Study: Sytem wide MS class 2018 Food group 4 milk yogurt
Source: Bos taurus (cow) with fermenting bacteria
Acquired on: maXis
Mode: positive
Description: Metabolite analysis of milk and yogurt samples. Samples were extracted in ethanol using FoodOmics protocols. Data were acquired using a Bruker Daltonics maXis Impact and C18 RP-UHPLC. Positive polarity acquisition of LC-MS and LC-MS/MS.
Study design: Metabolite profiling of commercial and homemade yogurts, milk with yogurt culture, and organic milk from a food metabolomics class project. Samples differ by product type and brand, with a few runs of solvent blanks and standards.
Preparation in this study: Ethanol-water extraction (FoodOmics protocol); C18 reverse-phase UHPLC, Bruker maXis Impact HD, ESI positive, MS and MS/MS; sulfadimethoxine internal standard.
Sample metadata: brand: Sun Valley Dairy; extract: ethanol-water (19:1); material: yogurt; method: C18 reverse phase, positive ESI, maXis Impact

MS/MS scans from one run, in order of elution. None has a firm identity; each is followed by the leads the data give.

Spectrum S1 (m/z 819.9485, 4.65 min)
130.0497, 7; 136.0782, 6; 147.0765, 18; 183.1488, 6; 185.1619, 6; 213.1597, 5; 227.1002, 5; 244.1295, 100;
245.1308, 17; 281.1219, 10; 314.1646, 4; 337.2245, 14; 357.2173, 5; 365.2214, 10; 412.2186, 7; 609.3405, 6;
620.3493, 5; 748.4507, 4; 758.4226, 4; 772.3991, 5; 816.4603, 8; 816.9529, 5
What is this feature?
Fragments with one fitting formula: 147.0765 C5H11N2O3+, 130.0497 C5H8NO3+.

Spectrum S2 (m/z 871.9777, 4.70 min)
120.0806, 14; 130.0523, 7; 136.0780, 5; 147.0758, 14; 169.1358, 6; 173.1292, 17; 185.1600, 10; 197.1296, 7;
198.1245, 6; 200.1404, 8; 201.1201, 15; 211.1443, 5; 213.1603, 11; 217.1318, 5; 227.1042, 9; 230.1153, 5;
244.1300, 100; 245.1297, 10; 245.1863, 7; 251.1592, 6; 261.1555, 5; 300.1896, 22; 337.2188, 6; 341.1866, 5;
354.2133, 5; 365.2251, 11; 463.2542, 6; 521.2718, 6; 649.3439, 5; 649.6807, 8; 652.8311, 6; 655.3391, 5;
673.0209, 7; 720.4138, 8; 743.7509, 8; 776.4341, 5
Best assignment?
Fragments with one fitting formula: 147.0758 C5H11N2O3+, 120.0806 C8H10N+.

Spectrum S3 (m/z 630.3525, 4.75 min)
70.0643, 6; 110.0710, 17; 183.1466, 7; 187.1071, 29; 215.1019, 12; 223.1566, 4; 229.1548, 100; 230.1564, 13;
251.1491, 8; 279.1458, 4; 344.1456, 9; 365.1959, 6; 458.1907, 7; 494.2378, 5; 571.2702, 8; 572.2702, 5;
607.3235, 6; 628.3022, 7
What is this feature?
Fragments with one fitting formula: 110.0710 C5H8N3+, 70.0643 C4H8N+. Commonly read as 110.0710 (histidine immonium), though other structures fit.

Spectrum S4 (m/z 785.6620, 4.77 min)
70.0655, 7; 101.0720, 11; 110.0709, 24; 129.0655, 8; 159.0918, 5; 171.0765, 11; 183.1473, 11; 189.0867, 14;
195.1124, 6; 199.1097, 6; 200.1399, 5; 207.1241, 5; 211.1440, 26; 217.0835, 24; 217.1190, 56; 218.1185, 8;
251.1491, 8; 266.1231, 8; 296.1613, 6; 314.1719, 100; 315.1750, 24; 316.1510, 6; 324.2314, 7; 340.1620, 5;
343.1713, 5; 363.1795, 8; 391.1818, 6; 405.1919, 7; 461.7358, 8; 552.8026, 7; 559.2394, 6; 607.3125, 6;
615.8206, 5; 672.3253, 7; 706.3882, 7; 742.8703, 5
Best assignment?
Fragments with one fitting formula: 171.0765 C7H11N2O3+, 159.0918 C10H11N2+, 129.0655 C5H9N2O2+, 110.0709 C5H8N3+, 70.0655 C4H8N+. Commonly read as 110.0709 (histidine immonium), though other structures fit.

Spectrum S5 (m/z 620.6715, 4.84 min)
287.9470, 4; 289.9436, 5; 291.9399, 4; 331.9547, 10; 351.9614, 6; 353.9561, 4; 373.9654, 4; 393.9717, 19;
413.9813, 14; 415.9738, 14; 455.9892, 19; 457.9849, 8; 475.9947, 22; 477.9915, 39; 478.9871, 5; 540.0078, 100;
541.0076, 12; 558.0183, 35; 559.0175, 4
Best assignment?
Reads as inorganic or metal-containing ion.

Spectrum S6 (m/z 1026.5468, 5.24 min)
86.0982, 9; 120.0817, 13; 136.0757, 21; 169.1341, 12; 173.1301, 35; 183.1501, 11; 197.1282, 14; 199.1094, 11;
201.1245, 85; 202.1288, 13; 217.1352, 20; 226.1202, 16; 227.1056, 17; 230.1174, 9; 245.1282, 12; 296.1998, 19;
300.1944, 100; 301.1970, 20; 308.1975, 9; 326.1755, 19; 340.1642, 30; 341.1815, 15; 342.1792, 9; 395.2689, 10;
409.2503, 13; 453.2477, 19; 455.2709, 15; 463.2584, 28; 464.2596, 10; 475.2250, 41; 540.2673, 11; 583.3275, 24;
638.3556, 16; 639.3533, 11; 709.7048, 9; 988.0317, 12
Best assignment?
Fragments with one fitting formula: 169.1341 C9H17N2O+, 136.0757 C8H10NO+. Commonly read as 136.0757 (tyrosine immonium), though other structures fit.

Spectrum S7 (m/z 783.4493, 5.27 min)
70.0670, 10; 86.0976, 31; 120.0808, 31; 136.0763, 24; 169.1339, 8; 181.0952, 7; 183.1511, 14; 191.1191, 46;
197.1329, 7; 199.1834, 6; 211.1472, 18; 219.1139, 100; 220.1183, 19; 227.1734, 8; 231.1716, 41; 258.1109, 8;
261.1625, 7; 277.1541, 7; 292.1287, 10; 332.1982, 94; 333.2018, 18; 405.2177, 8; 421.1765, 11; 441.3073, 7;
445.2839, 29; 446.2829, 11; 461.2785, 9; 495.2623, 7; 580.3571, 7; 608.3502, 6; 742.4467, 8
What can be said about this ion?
Fragments with one fitting formula: 169.1339 C9H17N2O+, 136.0763 C8H10NO+, 120.0808 C8H10N+. Commonly read as 136.0763 (tyrosine immonium), 120.0808 (phenylalanine immonium), though other structures fit.

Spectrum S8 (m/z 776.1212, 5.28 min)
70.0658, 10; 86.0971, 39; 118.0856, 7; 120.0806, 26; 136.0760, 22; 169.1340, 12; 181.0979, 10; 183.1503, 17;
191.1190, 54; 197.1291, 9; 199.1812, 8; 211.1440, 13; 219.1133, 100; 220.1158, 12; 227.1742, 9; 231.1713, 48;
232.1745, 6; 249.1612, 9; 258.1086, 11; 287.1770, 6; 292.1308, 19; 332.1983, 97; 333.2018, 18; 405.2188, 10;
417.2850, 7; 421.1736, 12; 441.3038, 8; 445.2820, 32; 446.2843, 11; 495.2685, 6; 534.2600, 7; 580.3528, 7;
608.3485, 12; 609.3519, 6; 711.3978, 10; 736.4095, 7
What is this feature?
Fragments with one fitting formula: 169.1340 C9H17N2O+, 136.0760 C8H10NO+, 120.0806 C8H10N+, 86.0971 C5H12N+, 70.0658 C4H8N+. Commonly read as 136.0760 (tyrosine immonium), 120.0806 (phenylalanine immonium), 86.0971 (leucine or isoleucine immonium), though other structures fit.
